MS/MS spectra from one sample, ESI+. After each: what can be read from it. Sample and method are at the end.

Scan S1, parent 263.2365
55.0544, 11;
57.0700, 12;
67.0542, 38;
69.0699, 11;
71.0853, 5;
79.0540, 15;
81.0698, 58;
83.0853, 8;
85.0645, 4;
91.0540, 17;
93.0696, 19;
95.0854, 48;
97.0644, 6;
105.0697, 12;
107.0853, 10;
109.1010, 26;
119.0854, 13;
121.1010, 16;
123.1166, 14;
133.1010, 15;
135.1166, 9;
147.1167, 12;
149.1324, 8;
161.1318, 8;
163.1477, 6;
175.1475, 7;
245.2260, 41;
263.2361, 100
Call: Mass differences fit H2O to 245.2260. The ion is C18H31O+. Likely class: Fatty Acyls. RT = 4.4 min

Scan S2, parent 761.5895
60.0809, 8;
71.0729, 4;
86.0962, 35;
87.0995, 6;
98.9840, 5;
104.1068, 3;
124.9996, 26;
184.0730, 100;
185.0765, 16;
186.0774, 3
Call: Low-mass fragments fit 86.0962 C5H12N+, 60.0809 C3H10N+. RT = 3.8 min

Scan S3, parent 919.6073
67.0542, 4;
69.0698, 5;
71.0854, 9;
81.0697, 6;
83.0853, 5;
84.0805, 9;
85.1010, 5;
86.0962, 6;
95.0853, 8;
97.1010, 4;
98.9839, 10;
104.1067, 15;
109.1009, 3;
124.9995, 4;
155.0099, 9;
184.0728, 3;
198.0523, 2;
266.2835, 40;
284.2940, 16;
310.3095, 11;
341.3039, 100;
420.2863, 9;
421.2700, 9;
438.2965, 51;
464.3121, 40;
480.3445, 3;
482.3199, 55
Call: Low-mass fragments fit 104.1067 C5H14NO+, 84.0805 C5H10N+, 71.0854 C5H11+. Possible markers: 104.1067 (choline). RT = 3.0 min

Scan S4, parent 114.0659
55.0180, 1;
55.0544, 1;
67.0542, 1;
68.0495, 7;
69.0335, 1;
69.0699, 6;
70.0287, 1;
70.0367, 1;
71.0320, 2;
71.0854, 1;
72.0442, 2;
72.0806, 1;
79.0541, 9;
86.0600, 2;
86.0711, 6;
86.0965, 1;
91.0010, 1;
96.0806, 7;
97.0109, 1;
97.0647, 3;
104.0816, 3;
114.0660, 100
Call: Mass differences fit CO to 86.0711. The ion is C4H8N3O+. This scan alone may not settle the call. RT = 3.1 min

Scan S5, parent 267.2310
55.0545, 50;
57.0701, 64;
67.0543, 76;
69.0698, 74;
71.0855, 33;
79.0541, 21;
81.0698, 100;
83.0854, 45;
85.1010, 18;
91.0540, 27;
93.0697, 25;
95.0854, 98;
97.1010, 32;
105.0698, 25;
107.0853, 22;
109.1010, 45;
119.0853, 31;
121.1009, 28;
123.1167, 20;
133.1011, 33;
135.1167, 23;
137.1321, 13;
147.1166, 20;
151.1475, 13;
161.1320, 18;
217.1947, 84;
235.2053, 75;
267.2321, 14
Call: Mass differences fit CH4O to 235.2053. The ion is C17H31O2+. RT = 3.3 min

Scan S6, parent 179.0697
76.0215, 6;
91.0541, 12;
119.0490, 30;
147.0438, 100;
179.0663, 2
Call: Mass differences fit CH4O to 147.0438, C2H4O2 to 119.0490. Fragment formulas: 147.0438 C9H7O2+, 119.0490 C8H7O+, 91.0541 C7H7+. Tentatively Methyl 4-hydroxycinnamate, COC(=O)C=Cc1ccc(O)cc1 (C10H10O3, [M+H]+). Likely class: Cinnamic acids and derivatives. RT = 2.6 min.
Chance of each structure for C10H10O3 [M+H]+: Methyl 4-hydroxycinnamate, COC(=O)C=Cc1ccc(O)cc1: 66%; methyl (2E)-3-(3-hydroxyphenyl)acrylate, COC(=O)C=Cc1cccc(O)c1: 4%; not listed: 30%

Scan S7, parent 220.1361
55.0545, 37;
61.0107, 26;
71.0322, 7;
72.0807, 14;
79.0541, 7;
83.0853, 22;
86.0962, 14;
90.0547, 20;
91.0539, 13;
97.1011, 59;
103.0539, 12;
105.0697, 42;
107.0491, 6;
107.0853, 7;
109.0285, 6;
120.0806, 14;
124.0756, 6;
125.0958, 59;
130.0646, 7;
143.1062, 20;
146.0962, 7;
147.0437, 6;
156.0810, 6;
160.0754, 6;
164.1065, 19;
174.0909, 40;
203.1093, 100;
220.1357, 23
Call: Mass differences fit NH3 to 203.1093. The ion is C10H22NO2S+. This scan alone may not settle the call. RT = 2.4 min

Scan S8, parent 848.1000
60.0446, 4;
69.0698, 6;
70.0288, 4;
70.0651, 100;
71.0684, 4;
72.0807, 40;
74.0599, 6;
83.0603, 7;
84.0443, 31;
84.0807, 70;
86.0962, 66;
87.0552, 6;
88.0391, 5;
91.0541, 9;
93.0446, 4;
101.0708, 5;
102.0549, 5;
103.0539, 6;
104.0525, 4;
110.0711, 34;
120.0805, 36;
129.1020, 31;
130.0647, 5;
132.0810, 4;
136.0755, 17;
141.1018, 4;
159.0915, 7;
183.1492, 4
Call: Low-mass fragments fit 86.0962 C5H12N+, 84.0807 C5H10N+, 70.0651 C4H8N+. Possible markers: 86.0962 (leucine or isoleucine immonium), 84.0807 (lysine or pipecolate immonium), 70.0651 (proline immonium). RT = 2.5 min

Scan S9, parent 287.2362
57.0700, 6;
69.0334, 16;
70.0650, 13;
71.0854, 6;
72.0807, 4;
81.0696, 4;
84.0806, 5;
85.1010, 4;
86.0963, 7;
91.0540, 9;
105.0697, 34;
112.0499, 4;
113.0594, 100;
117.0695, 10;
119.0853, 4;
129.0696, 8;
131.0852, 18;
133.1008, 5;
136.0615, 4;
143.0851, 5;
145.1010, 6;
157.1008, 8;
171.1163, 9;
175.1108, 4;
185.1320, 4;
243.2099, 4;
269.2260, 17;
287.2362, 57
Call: Mass differences fit H2O to 269.2260. Low-mass fragments fit 131.0852 C10H11+, 105.0697 C8H9+, 69.0334 C4H5O+. RT = 0.9 min

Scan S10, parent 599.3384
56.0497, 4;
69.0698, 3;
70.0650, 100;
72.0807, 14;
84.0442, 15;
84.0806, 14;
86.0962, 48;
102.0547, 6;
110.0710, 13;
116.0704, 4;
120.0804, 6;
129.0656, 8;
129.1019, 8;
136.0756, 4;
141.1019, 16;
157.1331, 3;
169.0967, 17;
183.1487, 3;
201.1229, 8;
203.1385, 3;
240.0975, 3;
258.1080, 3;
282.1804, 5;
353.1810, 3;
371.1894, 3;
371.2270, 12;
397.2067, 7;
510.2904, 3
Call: Ion C27H47N6O9+, likely [M+H]+ of C27H46N6O9; structure open. Likely class: Polypeptides. This scan alone may not settle the call. RT = 2.3 min

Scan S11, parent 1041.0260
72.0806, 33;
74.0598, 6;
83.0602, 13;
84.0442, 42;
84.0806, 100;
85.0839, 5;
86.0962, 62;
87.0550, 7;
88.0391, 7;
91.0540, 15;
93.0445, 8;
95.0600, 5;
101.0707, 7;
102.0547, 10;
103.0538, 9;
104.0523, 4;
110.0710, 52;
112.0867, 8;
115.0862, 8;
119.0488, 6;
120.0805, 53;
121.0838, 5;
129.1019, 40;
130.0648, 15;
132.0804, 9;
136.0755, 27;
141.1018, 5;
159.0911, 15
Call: Low-mass fragments fit 120.0805 C8H10N+, 86.0962 C5H12N+, 84.0806 C5H10N+. Possible markers: 120.0805 (phenylalanine immonium), 86.0962 (leucine or isoleucine immonium), 84.0806 (lysine or pipecolate immonium). RT = 2.5 min

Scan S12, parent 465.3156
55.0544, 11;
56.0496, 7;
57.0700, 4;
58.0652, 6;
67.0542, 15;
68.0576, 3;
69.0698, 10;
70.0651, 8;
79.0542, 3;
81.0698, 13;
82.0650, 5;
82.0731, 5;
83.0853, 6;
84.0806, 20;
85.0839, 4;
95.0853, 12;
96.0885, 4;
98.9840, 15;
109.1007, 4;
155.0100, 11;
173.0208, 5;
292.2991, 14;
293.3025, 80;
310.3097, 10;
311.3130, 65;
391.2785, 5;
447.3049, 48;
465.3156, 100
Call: Mass differences fit H2O to 447.3049. Best ion formula, uncertain: C23H47NO6P+. The selected precursor is its M+1 isotope peak. RT = 3.1 min

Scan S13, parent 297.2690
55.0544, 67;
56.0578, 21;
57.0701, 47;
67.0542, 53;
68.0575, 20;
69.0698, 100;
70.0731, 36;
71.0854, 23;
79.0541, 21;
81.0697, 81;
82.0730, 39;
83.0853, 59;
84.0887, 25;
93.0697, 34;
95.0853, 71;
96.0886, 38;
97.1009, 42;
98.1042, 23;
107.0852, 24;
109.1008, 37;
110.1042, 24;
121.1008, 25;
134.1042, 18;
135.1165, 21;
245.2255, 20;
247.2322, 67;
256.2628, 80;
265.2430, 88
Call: Mass differences fit CH4O to 265.2430. Low-mass fragments fit 95.0853 C7H11+, 81.0697 C6H9+, 69.0698 C5H9+. RT = 3.5 min

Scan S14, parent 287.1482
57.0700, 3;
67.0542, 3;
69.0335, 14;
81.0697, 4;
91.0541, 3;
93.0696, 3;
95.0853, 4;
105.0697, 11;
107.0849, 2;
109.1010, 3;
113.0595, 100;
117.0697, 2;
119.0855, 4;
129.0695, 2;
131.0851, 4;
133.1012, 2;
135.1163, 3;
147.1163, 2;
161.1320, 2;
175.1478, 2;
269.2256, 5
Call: [M+H]+ of C14H22O6; a weak lead is C=C(C)C(=O)OCCOCCOCCOC(=O)C(=C)C or something close to it. Likely class: Carboxylic acids and derivatives. RT = 4.3 min.
Chance of each structure for C14H22O6 [M+H]+: C=C(C)C(=O)OCCOCCOCCOC(=O)C(=C)C: 43%; not listed: 57%

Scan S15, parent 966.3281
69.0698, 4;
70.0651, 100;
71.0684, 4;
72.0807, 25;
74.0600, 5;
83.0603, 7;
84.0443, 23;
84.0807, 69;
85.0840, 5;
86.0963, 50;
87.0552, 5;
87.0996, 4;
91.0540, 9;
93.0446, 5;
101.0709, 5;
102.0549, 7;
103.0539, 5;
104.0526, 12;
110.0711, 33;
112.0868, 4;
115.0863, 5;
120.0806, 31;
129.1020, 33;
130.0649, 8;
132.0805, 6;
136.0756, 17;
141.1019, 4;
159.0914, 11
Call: Low-mass fragments fit 86.0963 C5H12N+, 84.0807 C5H10N+, 70.0651 C4H8N+. Possible markers: 86.0963 (leucine or isoleucine immonium), 84.0807 (lysine or pipecolate immonium), 70.0651 (proline immonium). RT = 2.5 min

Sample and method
Source: Mus musculus
Mass spectrometer: Q Exactive
Stomach position: left
Time: 89 days
Method: C8 reverse phase, positive ESI, Q Exactive Plus, ddMS2
Health: Chagas disease (infected)
Material: stomach tissue
Study: Mice GIMap Stomach Positive
